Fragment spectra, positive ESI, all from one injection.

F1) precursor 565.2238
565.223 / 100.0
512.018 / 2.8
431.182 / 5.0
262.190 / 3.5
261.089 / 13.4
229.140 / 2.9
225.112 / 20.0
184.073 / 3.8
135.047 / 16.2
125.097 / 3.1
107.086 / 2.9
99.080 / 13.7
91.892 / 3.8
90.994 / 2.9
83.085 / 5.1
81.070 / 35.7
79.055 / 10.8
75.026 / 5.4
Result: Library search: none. Formula: undetermined. Small ions: 107.086 C8H11+, 99.080 C6H11O+, 83.085 C6H11+, 81.070 C6H9+, 79.055 C6H7+. It comes off at 8.4 min.

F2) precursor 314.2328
310.734 / 6.7
297.169 / 6.9
269.175 / 100.0 "C15H25O4+ (C2H7N lost)"
269.146 / 7.2
251.164 / 66.5 "C15H23O3+ (C2H9NO lost)"
247.132 / 9.3
233.154 / 7.1 "C15H21O2+ (C2H11NO2 lost)"
223.169 / 36.7 "C14H23O2+ (C3H9NO2 lost)"
219.138 / 9.0 "C14H19O2+ (C3H13NO2 lost)"
205.159 / 17.3 "C14H21O+"
173.132 / 7.2
171.117 / 7.4 "C13H15+"
121.101 / 6.8 "C9H13+"
119.086 / 11.3 "C9H11+"
97.065 / 6.7 "C6H9O+"
95.086 / 12.1 "C7H11+"
81.070 / 9.2 "C6H9+"
79.055 / 6.8 "C6H7+"
Result: C17H32NO4+; most likely C17H28O4 as [M+NH4]+. No structure assigned. Confidence 0.89. It comes off at 8.5 min.

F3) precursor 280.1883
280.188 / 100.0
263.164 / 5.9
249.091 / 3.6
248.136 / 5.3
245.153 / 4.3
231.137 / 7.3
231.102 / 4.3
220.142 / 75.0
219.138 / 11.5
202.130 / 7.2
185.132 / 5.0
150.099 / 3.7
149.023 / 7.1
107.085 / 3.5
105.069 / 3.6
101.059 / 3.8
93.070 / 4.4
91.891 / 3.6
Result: Ion formula C14H27NNaO3+; adduct and structure open. This ion alone may not settle the call. It comes off at 9.0 min.

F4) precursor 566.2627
323.222 / 26.6 "C19H31O4+"
231.175 / 85.1 "C16H23O+"
213.164 / 100.0 "C16H21+"
203.180 / 18.1 "C15H23+"
171.117 / 35.7 "C13H15+"
157.101 / 20.0 "C12H13+"
147.117 / 66.6 "C11H15+"
145.101 / 30.4 "C11H13+"
135.117 / 28.0 "C10H15+"
133.101 / 79.2 "C10H13+"
131.086 / 36.7 "C10H11+"
121.101 / 37.3 "C9H13+"
119.086 / 34.3 "C9H11+"
107.086 / 16.8 "C8H11+"
105.070 / 26.7 "C8H9+"
93.070 / 21.7 "C7H9+"
91.054 / 30.4 "C7H7+"
81.070 / 21.5 "C6H9+"
Result: Tentatively the lipid SQMG 16:4 (C25H40O11S, [M+NH4]+). Confidence 0.56. It comes off at 9.0 min.

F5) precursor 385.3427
385.343 / 56.7 "precursor"
367.187 / 6.2
214.180 / 100.0 "C12H24NO2+"
163.112 / 7.0 "C11H15O+"
145.102 / 8.0 "C11H13+"
135.081 / 7.4 "C9H11O+"
121.101 / 8.2 "C9H13+"
121.065 / 6.7 "C8H9O+"
119.085 / 9.0 "C9H11+"
116.071 / 73.3 "C5H10NO2+"
107.086 / 6.2 "C8H11+"
102.055 / 5.7 "C4H8NO2+"
95.085 / 7.2 "C7H11+"
93.070 / 9.4 "C7H9+"
91.890 / 7.3
91.054 / 6.0 "C7H7+"
81.070 / 6.4 "C6H9+"
79.055 / 5.6 "C6H7+"
Result: C22H45N2O3+; most likely C22H44N2O3 as [M+H]+. No structure assigned. This scan alone may not settle the call. Confidence 0.82. It comes off at 9.0 min.

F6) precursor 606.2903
571.253 / 1.4
517.242 / 1.5
341.174 / 1.1
209.117 / 25.9 "C12H17O3+"
191.107 / 2.5
184.073 / 2.4
173.096 / 25.3 "C12H13O+"
161.096 / 1.1
136.051 / 1.3
135.081 / 21.0 "C9H11O+"
135.048 / 12.4
133.065 / 4.5 "C9H9O+"
113.060 / 100.0 "C6H9O2+"
107.049 / 1.5
104.107 / 2.2
101.024 / 1.2
Result: C31H44NO11+; most likely C31H40O11 as [M+NH4]+. No structure assigned. Likely class: Benzene and substituted derivatives. Confidence 0.78. It comes off at 9.1 min.

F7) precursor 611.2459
611.246 / 100.0 "precursor"
539.225 / 13.5 "C28H36NaO9+ (C3H4O2 lost)"
499.192 / 2.5
209.117 / 1.0
173.096 / 0.7
135.080 / 2.5
113.060 / 65.8 "C6H9O2+"
Result: C31H40NaO11+; most likely C31H40O11 as [M+Na]+. No structure assigned. This ion alone may not settle the call. Confidence 0.74. It comes off at 9.1 min.

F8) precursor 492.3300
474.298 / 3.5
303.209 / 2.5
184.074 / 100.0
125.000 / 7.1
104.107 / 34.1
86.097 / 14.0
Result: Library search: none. Tentative formulas, best first: C26H47NNaO6+ (score 0.12, explains 87%). Small ions: 104.107 C5H14NO+, 86.097 C5H12N+. Often a marker: 104.107 (choline); isomers are possible. It comes off at 9.3 min.

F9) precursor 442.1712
427.175 / 2.7
353.124 / 2.3
323.259 / 12.5
312.781 / 1.8
281.102 / 100.0 "C14H17O6+"
211.170 / 3.8
167.143 / 2.7
127.039 / 4.3 "C6H7O3+"
125.060 / 4.3 "C7H9O2+"
119.086 / 1.9
107.086 / 1.8
99.044 / 2.5
97.102 / 2.3
95.086 / 2.3
93.070 / 2.1
83.086 / 2.5
83.049 / 21.0 "C5H7O+"
81.070 / 2.7
Result: Ion formula probably C20H28NO10+. Confidence 0.60. It comes off at 9.3 min.

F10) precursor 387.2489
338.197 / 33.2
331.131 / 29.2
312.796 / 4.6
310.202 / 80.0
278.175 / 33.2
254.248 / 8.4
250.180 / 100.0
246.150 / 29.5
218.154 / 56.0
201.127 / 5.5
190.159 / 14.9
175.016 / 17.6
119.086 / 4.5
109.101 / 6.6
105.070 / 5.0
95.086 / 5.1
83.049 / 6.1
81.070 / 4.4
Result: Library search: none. Tentative formulas, best first: C19H35N2O6+ (score 0.21, explains 67%). Small ions: 109.101 C8H13+, 105.070 C8H9+, 95.086 C7H11+, 83.049 C5H7O+. It comes off at 9.5 min.

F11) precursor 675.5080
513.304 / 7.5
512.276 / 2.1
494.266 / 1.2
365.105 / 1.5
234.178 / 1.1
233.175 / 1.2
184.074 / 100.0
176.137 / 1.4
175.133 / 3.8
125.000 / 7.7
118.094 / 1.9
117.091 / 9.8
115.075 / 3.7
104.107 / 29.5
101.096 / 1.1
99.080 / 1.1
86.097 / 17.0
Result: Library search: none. Tentative formulas, best first: C36H72N2O7P+ (score 0.36, explains 79%). Small ions: 117.091 C6H13O2+, 104.107 C5H14NO+, 86.097 C5H12N+. Often a marker: 104.107 (choline); isomers are possible. It comes off at 9.5 min.

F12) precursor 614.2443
579.206 / 10.2 "C28H35O13+ (H2O + NH3 lost)"
525.197 / 28.3 "C25H33O12+ (C3H7NO2 lost)"
453.176 / 7.5 "C22H29O10+"
381.154 / 1.6
299.113 / 5.6 "C14H19O7+"
281.102 / 52.7 "C14H17O6+"
227.092 / 100.0 "C11H15O5+"
225.076 / 1.7
211.097 / 8.0 "C11H15O4+"
185.081 / 1.8
184.073 / 3.6
155.070 / 3.9
125.060 / 21.3 "C7H9O2+"
83.049 / 93.3 "C5H7O+"
Result: Ion formula probably C28H40NO14+. Confidence 0.86. It comes off at 9.5 min.
Possible structures for C28H36O14 [M+NH4]+ (probability): C=CC(=O)OCC(CO)(COC(=O)C=C)COC(=O)CC=CCC(=O)OCC(CO)(COC(=O)C=C)COC(=O)C=C 0.36; other 0.64

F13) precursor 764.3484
729.312 / 4.7 "C38H49O14+ (H2O + NH3 lost)"
349.165 / 4.2 "C19H25O6+"
309.135 / 2.6
305.154 / 5.2 "C21H21O2+"
291.122 / 3.2
233.102 / 2.6
209.117 / 4.8 "C12H17O3+"
191.107 / 6.5 "C12H15O2+"
184.073 / 5.3
175.060 / 5.4 "C7H11O5+"
173.096 / 42.5 "C12H13O+"
159.065 / 10.6 "C7H11O4+"
147.081 / 1.7
141.055 / 2.1
135.081 / 10.0 "C9H11O+"
133.065 / 6.1 "C9H9O+"
113.060 / 100.0 "C6H9O2+"
101.023 / 16.3 "C4H5O3+"
Result: C38H54NO15+; most likely C38H50O15 as [M+NH4]+. No structure assigned. Confidence 0.73. It comes off at 9.6 min.

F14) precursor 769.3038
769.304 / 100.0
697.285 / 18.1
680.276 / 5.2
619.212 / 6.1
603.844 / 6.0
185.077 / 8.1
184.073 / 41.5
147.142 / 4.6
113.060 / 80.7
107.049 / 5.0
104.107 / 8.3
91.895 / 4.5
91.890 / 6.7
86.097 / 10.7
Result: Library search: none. Formula: undetermined. Small ions: 113.060 C6H9O2+, 107.049 C7H7O+, 104.107 C5H14NO+, 86.097 C5H12N+. It comes off at 9.6 min.

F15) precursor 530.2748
259.206 / 94.6 "C18H27O+"
241.195 / 100.0 "C18H25+"
175.148 / 65.9 "C13H19+"
171.117 / 42.2 "C13H15+"
161.133 / 89.3 "C12H17+"
159.117 / 48.7 "C12H15+"
147.117 / 55.0 "C11H15+"
135.117 / 36.7 "C10H15+"
133.101 / 64.7 "C10H13+"
121.101 / 50.2 "C9H13+"
119.086 / 57.3 "C9H11+"
109.101 / 34.6 "C8H13+"
107.086 / 37.7 "C8H11+"
105.070 / 61.2 "C8H9+"
95.086 / 45.9 "C7H11+"
93.070 / 41.6 "C7H9+"
91.054 / 37.0 "C7H7+"
81.070 / 51.5 "C6H9+"
Result: Ion formula probably C29H40NO8+. Confidence 0.60. It comes off at 9.7 min.

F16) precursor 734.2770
645.230 / 9.0 "C31H37N2O13+ (C3H7NO2 lost)"
401.134 / 5.5 "C20H21N2O7+"
347.125 / 3.7
281.102 / 37.6 "C14H17O6+"
245.102 / 2.3
233.175 / 2.2
227.092 / 100.0 "C11H15O5+"
184.073 / 9.0
176.136 / 2.4
175.133 / 7.1 "C9H19O3+"
173.081 / 35.0 "C8H13O4+"
155.070 / 3.0
125.060 / 10.8 "C7H9O2+"
118.094 / 5.9
117.091 / 20.5 "C6H13O2+"
115.076 / 3.5
104.107 / 2.7
83.049 / 46.0 "C5H7O+"
Result: Ion formula probably C34H44N3O15+. Confidence 0.58. It comes off at 9.7 min.
Possible structures for C34H40N2O15 [M+NH4]+ (probability): C=CC(=O)OCC(COC(=O)C=C)(COC(=O)C=C)COC(=O)Nc1ccc(C)c(NC(=O)OCC(CO)(COC(=O)C=C)COC(=O)C=C)c1 0.15; C=CC(=O)OCC(CO)(COC(=O)C=C)COC(=O)Nc1cccc(C)c1NC(=O)OCC(COC(=O)C=C)(COC(=O)C=C)COC(=O)C=C 0.11; other 0.74

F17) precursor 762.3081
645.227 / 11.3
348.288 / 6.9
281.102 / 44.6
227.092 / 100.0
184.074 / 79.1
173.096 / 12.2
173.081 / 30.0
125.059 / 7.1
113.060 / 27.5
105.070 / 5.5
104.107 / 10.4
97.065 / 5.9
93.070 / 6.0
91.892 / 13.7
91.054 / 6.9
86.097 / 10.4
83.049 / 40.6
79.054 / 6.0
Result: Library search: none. Formula: undetermined. Small ions: 173.081 C8H13O4+, 125.059 C7H9O2+, 113.060 C6H9O2+, 105.070 C8H9+, 104.107 C5H14NO+, 97.065 C6H9O+, 93.070 C7H9+, 91.054 C7H7+, 86.097 C5H12N+, 83.049 C5H7O+, 79.054 C6H7+. It comes off at 9.7 min.

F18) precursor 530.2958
449.268 / 8.1
313.274 / 100.0 "C19H37O3+"
286.246 / 97.3
285.243 / 34.5 "C17H33O3+"
230.220 / 8.0
212.209 / 18.8
211.205 / 13.3 "C14H27O+"
184.073 / 10.3 "C9H12O4+•"
133.101 / 7.7 "C10H13+"
109.101 / 17.6 "C8H13+"
107.086 / 8.0 "C8H11+"
105.070 / 8.3 "C8H9+"
96.089 / 8.3
95.086 / 31.1 "C7H11+"
85.101 / 14.6 "C6H13+"
83.086 / 8.1 "C6H11+"
81.070 / 23.4 "C6H9+"
79.054 / 8.1 "C6H7+"
Result: Ion formula probably C26H44NO10+. This ion alone may not settle the call. Confidence 0.69. It comes off at 9.9 min.

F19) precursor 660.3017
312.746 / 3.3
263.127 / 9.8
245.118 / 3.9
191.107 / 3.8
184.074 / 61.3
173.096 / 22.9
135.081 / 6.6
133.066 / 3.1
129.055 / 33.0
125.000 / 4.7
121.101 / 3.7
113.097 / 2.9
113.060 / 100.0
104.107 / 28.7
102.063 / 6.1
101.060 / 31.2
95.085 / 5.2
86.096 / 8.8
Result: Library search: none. Formula: undetermined. Small ions: 135.081 C9H11O+, 129.055 C6H9O3+, 113.060 C6H9O2+, 104.107 C5H14NO+, 101.060 C5H9O2+, 95.085 C7H11+, 86.096 C5H12N+. Often a marker: 104.107 (choline); isomers are possible. It comes off at 9.9 min.

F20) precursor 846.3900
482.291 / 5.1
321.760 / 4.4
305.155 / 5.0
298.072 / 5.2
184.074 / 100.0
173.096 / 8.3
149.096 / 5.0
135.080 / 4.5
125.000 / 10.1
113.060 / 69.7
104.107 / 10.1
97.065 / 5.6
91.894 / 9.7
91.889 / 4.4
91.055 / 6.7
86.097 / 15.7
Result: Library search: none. Formula: undetermined. Small ions: 149.096 C10H13O+, 113.060 C6H9O2+, 104.107 C5H14NO+, 97.065 C6H9O+, 91.055 C7H7+, 86.097 C5H12N+. It comes off at 10.1 min.

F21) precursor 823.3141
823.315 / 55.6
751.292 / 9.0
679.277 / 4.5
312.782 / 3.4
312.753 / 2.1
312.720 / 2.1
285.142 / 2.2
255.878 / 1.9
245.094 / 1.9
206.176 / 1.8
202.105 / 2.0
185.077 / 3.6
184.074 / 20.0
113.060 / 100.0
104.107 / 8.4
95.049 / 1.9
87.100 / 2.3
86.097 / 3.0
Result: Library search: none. Formula: undetermined. Small ions: 113.060 C6H9O2+, 104.107 C5H14NO+. It comes off at 10.1 min.

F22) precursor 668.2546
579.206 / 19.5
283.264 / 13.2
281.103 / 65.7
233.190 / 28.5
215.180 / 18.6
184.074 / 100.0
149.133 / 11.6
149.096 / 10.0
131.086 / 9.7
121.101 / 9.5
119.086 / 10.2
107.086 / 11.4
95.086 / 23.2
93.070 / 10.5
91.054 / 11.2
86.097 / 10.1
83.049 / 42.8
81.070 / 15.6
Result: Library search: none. Tentative formulas, best first: C31H42NO15+ (score 0.81, explains 95%). If C31H42NO15+: peaks explained: 283.264 C18H35O2+, 281.103 C14H17O6+, 233.190 C16H25O+, 215.180 C16H23+, 149.133 C11H17+, 149.096 C10H13O+, 131.086 C10H11+, 121.101 C9H13+, 119.086 C9H11+, 107.086 C8H11+, 95.086 C7H11+, 93.070 C7H9+, 91.054 C7H7+, 83.049 C5H7O+, 81.070 C6H9+. It comes off at 10.1 min.

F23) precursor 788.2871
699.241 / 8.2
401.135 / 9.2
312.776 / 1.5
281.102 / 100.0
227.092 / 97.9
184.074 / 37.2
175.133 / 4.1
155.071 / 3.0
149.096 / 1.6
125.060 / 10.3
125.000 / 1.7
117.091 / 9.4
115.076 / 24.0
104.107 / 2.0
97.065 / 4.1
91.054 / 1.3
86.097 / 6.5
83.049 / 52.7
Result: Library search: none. Formula: undetermined. Small ions: 125.060 C7H9O2+, 117.091 C6H13O2+, 115.076 C6H11O2+, 86.097 C5H12N+, 83.049 C5H7O+. It comes off at 10.1 min.

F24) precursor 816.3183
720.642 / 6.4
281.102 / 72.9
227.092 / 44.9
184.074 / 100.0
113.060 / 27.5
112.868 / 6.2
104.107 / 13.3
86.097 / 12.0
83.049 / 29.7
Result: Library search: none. Formula: undetermined. Small ions: 113.060 C6H9O2+, 104.107 C5H14NO+, 86.097 C5H12N+, 83.049 C5H7O+. It comes off at 10.1 min.

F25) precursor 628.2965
539.249 / 14.2 "C27H39O11+ (C3H7NO2 lost)"
395.207 / 33.2 "C21H31O7+"
225.112 / 100.0 "C12H17O4+"
199.133 / 36.2 "C11H19O3+"
155.107 / 8.7 "C9H15O2+"
153.128 / 10.5 "C10H17O+"
153.091 / 3.6
135.117 / 3.9
127.039 / 7.1 "C6H7O3+"
111.081 / 3.8
107.086 / 4.0
105.070 / 6.5 "C8H9+"
99.081 / 6.1 "C6H11O+"
97.065 / 3.7
95.086 / 5.0 "C7H11+"
83.086 / 5.0 "C6H11+"
81.070 / 27.3 "C6H9+"
79.055 / 5.4 "C6H7+"
Result: Ion formula probably C30H46NO13+. Confidence 0.83. It comes off at 10.3 min.

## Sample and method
Source given for the study: Ocean Environmental Samples
Acquired on: Q Exactive
Method: Q Exactive
Dataset: 220420 EcoHABMBARI0421 EnvMetabOrbi
